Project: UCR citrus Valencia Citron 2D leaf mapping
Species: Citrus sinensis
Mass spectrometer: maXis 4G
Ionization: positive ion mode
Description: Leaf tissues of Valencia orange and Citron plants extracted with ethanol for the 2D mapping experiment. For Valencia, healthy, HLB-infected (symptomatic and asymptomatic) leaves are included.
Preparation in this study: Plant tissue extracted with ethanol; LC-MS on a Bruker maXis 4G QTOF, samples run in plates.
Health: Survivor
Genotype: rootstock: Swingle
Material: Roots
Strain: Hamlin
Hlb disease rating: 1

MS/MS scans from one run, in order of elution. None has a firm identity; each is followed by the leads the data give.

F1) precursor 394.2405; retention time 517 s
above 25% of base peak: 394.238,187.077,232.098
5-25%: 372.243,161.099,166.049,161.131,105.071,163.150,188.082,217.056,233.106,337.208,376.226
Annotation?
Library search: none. Formula: undetermined. By mass alone: 163.150 C12H19+.

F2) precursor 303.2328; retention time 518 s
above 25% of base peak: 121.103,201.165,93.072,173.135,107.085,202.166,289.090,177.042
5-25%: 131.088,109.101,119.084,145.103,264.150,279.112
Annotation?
Best ion formula, uncertain: C20H31O2+. Some main peaks are unassigned, so the spectrum may be mixed.

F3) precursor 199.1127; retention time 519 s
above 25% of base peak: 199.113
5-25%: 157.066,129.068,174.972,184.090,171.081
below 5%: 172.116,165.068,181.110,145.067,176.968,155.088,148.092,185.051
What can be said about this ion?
Composition C14H15O+; not identified further. A better scan would help confirm this.

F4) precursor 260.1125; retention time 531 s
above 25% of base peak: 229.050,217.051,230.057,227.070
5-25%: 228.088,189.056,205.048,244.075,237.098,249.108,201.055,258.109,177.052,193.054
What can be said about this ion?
Likely calcium adduct ion: CaC11H24O2S+.

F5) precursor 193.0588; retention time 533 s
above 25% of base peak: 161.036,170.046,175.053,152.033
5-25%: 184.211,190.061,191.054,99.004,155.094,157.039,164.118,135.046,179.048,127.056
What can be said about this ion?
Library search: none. Formula: undetermined. Mass differences fit 2 H2O to 157.039.

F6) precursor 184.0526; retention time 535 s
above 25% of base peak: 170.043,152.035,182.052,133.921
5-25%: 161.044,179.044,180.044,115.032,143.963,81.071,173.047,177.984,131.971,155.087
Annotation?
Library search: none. Formula: undetermined. By mass alone: 81.071 C6H9+.

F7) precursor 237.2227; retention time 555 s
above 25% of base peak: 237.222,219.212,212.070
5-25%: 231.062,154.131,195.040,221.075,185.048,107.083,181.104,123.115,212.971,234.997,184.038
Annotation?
Best ion formula, uncertain: C16H29O+. A better scan would help confirm this.

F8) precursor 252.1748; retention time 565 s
above 25% of base peak: 252.174 [C18H22N+ precursor],196.113 [C14H14N+],181.088,180.082 [C13H10N+]
5-25%: 236.144 [C17H18N+],168.088,235.139,212.073,230.078,194.097 [C14H12N+],151.052,179.114,197.120,183.098
Best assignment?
Best ion formula, uncertain: C18H22N+.

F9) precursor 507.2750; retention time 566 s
above 25% of base peak: 313.144 [C19H21O4+]
5-25%: 314.147,257.081 [C15H13O4+],271.100 [C16H15O4+],281.080 [C17H13O4+]
below 5%: 313.095
What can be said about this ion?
Best ion formula, uncertain: C31H39O6+. A better scan would help confirm this.

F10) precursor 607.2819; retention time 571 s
above 25% of base peak: 607.280 [C37H39N2O6+ precursor],338.103 [C19H16NO5+],310.109 [C18H16NO4+],589.273 [C37H37N2O5+],605.265
5-25%: 340.123,590.270,339.108,252.176 [C18H22N+],587.257,311.107 [C22H15O2+],250.161 [C18H20N+],182.097 [C13H12N+],251.165 [C15H23O3+]
What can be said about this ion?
Best ion formula, uncertain: C37H39N2O6+.

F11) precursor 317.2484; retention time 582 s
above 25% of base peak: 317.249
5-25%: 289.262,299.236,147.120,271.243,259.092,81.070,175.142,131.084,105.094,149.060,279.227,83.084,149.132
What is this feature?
Best ion formula, uncertain: C21H33O2+.

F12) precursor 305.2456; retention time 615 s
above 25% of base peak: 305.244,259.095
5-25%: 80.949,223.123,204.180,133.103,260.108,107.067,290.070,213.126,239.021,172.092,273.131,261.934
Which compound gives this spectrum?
Best ion formula, uncertain: C18H34NaO2+. Another ion of the same compound would help confirm this. Some main peaks are unassigned, so the spectrum may be mixed.

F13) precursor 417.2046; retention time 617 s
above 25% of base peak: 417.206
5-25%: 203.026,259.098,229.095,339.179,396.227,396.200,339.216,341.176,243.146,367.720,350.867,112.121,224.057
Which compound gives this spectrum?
Best ion formula, uncertain: C25H30NaO4+. Another ion of the same compound would help confirm this.

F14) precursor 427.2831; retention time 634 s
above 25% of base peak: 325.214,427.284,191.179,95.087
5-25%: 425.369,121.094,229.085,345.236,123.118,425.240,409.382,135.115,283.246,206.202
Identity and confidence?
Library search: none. Formula: undetermined. By mass alone: 123.118 C9H15+, 95.087 C7H11+.

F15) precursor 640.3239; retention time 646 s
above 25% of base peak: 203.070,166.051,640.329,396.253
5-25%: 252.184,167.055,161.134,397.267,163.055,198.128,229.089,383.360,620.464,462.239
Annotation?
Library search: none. Ranked ion formulas (unconfirmed): C32H51NO10P+ 0.17. By mass alone: 161.134 C12H17+.
